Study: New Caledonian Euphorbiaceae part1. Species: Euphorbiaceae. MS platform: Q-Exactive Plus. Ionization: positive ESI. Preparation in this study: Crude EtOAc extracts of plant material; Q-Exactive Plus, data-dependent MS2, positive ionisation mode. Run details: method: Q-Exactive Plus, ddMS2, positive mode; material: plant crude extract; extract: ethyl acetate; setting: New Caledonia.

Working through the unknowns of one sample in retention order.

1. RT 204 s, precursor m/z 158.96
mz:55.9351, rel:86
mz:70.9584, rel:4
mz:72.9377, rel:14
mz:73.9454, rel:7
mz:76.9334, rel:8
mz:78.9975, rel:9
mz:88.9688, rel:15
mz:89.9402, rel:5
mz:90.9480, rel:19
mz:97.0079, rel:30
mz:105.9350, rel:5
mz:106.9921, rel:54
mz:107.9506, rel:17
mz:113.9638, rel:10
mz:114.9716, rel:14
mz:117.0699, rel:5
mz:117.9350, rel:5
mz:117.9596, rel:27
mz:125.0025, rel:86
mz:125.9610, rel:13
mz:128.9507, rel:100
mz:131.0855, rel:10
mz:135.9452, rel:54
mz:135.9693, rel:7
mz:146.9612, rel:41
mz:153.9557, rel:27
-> Reads as inorganic or metal-containing ion.

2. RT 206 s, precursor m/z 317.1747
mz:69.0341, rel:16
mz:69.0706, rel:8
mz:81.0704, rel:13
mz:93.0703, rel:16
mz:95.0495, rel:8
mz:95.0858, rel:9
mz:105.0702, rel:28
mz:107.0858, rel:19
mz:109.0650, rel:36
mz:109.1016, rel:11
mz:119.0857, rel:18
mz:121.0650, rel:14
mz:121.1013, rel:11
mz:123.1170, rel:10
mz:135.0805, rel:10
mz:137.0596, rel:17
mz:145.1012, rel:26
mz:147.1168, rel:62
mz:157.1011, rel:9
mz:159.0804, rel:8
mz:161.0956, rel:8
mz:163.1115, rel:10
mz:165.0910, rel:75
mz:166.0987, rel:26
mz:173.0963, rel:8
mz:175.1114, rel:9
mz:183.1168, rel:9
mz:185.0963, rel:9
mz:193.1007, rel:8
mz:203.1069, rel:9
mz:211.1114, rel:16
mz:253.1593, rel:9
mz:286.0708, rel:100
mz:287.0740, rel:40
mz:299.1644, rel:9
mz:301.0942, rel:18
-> Fragments with one fitting formula: 157.1011 C12H13+, 147.1168 C11H15+, 145.1012 C11H13+, 135.0805 C9H11O+, 123.1170 C9H15+, 121.0650 C8H9O+, 119.0857 C9H11+, 109.1016 C8H13+, 109.0650 C7H9O+, 107.0858 C8H11+, 105.0702 C8H9+, 95.0858 C7H11+, 95.0495 C6H7O+, 93.0703 C7H9+, 81.0704 C6H9+, 69.0706 C5H9+, 69.0341 C4H5O+.

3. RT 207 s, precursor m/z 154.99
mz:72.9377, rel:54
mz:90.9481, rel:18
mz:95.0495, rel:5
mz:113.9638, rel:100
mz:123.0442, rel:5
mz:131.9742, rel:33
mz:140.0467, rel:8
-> Reads as inorganic or metal-containing ion.

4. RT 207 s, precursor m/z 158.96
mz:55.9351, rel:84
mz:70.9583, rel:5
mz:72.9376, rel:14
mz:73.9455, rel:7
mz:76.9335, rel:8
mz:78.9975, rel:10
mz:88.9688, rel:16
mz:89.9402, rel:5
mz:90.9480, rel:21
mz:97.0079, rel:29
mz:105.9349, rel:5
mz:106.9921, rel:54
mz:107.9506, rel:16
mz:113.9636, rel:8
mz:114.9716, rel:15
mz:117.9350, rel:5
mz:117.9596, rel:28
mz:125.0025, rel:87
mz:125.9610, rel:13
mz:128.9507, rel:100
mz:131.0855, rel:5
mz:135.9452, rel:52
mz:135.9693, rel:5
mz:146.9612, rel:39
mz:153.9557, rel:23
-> Reads as inorganic or metal-containing ion.

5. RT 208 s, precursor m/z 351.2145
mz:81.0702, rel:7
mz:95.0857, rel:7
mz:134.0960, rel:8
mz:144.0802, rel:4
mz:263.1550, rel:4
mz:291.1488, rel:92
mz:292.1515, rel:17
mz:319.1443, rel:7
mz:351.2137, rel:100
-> Fragments with one fitting formula: 134.0960 C9H12N+, 95.0857 C7H11+, 81.0702 C6H9+.

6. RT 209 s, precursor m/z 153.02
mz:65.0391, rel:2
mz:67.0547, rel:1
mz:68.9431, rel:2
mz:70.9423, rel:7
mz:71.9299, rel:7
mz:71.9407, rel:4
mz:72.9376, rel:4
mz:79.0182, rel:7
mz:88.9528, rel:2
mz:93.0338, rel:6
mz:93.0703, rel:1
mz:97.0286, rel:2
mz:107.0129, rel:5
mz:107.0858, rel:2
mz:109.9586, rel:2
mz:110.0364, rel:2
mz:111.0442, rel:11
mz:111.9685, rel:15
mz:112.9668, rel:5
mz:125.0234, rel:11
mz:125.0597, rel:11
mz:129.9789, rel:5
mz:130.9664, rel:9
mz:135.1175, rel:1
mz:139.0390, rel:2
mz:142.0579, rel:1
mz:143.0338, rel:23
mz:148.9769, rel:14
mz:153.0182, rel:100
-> Fragments with one fitting formula: 125.0234 C6H5O3+, 97.0286 C5H5O2+, 93.0338 C6H5O+, 79.0182 C5H3O+, 65.0391 C5H5+.

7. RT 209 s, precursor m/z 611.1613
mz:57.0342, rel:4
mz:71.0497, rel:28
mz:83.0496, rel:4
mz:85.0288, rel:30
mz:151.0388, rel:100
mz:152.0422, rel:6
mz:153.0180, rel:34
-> Fragments with one fitting formula: 85.0288 C4H5O2+, 71.0497 C4H7O+.

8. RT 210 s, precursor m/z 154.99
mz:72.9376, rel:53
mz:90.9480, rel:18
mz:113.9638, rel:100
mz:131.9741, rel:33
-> Reads as inorganic or metal-containing ion.

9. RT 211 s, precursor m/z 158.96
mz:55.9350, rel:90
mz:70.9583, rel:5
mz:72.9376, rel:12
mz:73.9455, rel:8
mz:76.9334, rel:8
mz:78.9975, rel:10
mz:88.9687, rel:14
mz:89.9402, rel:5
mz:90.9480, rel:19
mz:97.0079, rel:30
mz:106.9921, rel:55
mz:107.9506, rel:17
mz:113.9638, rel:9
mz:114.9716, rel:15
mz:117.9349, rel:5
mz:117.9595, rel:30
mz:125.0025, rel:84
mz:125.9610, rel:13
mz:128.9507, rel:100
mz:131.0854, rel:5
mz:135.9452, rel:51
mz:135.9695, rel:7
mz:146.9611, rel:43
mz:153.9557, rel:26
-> Reads as inorganic or metal-containing ion.

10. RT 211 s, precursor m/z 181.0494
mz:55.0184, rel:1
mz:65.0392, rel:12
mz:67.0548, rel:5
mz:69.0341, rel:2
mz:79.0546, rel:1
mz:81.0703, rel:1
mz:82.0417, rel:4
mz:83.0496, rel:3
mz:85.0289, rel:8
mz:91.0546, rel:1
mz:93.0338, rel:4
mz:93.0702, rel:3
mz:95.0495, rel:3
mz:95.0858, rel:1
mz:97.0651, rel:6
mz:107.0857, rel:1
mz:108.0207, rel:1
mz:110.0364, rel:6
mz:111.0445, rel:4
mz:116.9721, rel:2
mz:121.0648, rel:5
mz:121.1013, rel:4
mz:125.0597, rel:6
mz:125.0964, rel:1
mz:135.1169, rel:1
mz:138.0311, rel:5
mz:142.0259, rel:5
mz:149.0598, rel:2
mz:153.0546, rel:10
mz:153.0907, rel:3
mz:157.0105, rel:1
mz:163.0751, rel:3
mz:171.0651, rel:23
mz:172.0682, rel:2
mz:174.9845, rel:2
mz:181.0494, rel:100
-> Fragments with one fitting formula: 125.0597 C7H9O2+, 121.0648 C8H9O+, 111.0445 C6H7O2+, 97.0651 C6H9O+, 95.0495 C6H7O+, 93.0702 C7H9+, 93.0338 C6H5O+, 85.0289 C4H5O2+, 83.0496 C5H7O+, 69.0341 C4H5O+, 67.0548 C5H7+, 65.0392 C5H5+, 55.0184 C3H3O+.

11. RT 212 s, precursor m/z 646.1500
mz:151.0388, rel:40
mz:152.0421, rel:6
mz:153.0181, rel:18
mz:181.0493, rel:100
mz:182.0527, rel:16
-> Ion formula probably C30H29O16+. What was isolated is the M+1 isotope of that ion.

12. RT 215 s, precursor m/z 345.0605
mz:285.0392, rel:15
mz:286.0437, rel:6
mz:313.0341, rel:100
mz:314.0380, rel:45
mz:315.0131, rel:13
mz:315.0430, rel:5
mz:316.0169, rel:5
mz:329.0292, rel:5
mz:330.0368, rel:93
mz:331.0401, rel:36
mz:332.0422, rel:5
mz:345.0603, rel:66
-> No annotation.

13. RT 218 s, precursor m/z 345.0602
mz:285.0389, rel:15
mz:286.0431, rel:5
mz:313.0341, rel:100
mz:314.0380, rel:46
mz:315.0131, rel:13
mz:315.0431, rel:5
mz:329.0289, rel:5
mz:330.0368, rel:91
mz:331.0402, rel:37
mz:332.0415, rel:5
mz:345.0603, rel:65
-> Unknown.

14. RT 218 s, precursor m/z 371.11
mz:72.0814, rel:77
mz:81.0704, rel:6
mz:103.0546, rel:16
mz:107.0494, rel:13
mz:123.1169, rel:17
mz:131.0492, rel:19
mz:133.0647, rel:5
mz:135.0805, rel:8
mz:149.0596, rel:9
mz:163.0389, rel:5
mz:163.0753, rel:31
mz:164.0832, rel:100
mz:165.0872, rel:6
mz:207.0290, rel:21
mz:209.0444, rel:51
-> Fragments with one fitting formula: 135.0805 C9H11O+, 123.1169 C9H15+, 107.0494 C7H7O+, 103.0546 C8H7+, 81.0704 C6H9+, 72.0814 C4H10N+.

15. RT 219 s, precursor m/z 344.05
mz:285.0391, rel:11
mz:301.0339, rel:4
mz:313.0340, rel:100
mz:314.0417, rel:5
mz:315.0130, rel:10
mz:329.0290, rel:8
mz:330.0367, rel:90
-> No annotation.

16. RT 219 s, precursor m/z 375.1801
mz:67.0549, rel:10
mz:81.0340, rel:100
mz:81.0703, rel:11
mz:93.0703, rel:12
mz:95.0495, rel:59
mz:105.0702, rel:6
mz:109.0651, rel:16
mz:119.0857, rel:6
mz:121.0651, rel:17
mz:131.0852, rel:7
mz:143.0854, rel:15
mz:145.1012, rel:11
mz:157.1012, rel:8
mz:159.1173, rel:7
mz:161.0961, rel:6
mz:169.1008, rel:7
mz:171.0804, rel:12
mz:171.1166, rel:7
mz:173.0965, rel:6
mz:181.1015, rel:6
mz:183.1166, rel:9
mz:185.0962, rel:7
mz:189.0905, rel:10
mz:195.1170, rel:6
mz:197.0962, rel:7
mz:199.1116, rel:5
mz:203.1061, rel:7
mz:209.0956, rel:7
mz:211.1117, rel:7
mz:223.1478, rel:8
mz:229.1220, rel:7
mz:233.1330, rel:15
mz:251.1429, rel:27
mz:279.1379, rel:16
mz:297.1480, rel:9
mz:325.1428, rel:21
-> Fragments with one fitting formula: 171.1166 C13H15+, 169.1008 C13H13+, 159.1173 C12H15+, 157.1012 C12H13+, 145.1012 C11H13+, 143.0854 C11H11+, 131.0852 C10H11+, 121.0651 C8H9O+, 119.0857 C9H11+, 109.0651 C7H9O+, 105.0702 C8H9+, 95.0495 C6H7O+, 93.0703 C7H9+, 81.0703 C6H9+, 81.0340 C5H5O+, 67.0549 C5H7+.
